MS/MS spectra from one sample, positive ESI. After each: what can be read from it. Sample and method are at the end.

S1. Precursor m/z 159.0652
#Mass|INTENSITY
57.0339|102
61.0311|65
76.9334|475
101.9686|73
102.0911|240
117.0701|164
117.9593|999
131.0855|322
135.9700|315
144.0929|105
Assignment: Reads as inorganic or metal-containing ion. A better scan would help confirm this. Confidence 0.78. Retention 4.7 min.

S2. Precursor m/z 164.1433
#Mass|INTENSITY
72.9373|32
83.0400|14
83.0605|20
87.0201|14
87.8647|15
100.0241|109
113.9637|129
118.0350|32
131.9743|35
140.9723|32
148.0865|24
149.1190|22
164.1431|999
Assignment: Reads as inorganic or metal-containing ion. A better scan would help confirm this. Confidence 0.78. Retention 4.7 min.

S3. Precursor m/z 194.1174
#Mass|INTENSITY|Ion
57.0702|51|C4H9+
58.0655|229|C3H8N+
71.9521|251|
107.0490|29|C7H7O+
109.1011|77|C8H13+
111.0804|27|C7H11O+
111.9683|230|
112.9667|138|
112.9782|95|
129.9790|48|
130.9775|47|
130.9889|66|
135.0439|666|C8H7O2+
135.1166|54|C10H15+
149.1325|51|
194.1174|999|precursor
Assignment: C11H16NO2+; most likely C11H16NO2 as [M]+. No structure assigned. Confidence 0.79. Retention 4.8 min.
Candidates for C11H16NO2 [M]+, with the chance of each: (4-carboxyphenyl)methyl-trimethylazanium, C[N+](C)(C)Cc1ccc(C(=O)O)cc1, p=48%; (3-carboxyphenyl)methyl-trimethylazanium, C[N+](C)(C)Cc1cccc(C(=O)O)c1, p=3%; not listed, p=49%

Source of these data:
Organism: Rattus norvegicus
MS platform: Q Exactive
Extract: 50% MeOH
Material: cecum
Method: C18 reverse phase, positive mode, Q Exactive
Setting: site NY
Study: CMI - SEED - Cecum Metabolomics
Repository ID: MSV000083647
